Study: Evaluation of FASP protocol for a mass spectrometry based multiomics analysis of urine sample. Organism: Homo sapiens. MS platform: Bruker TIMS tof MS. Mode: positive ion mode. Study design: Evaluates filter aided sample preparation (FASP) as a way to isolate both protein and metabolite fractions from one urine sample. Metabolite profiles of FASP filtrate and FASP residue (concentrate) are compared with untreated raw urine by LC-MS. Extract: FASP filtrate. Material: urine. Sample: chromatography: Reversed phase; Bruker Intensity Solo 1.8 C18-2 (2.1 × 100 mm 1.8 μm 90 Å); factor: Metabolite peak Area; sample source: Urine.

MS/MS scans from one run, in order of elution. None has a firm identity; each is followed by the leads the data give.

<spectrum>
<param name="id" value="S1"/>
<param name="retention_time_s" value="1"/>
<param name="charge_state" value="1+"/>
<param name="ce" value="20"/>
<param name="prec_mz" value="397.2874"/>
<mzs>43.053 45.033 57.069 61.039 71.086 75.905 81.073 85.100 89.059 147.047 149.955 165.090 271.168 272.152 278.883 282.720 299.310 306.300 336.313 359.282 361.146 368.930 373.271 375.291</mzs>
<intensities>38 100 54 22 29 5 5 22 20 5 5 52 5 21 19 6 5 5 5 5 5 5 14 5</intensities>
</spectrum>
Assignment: Low-mass fragments fit 89.059 C4H9O2+, 85.100 C6H13+, 71.086 C5H11+, 57.069 C4H9+, 45.033 C2H5O+, 43.053 C3H7+. Often a marker: 89.059 (polyethylene glycol unit); isomers are possible. No formula scored well. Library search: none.

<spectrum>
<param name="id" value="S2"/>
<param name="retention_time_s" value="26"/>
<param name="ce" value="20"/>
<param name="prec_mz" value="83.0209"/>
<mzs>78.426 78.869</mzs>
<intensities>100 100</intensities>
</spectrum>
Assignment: Tentative composition CH4N2NaO+. Another ion of the same compound would help confirm this. Much of the strong signal is not assigned to this ion.

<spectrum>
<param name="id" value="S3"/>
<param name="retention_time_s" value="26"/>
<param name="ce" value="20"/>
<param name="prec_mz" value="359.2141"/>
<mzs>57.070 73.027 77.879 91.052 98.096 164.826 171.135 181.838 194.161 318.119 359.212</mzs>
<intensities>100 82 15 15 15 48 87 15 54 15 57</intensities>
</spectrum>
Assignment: Low-mass fragments fit 98.096 C6H12N+, 73.027 C3H5O2+, 57.070 C4H9+. No formula scored well. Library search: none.
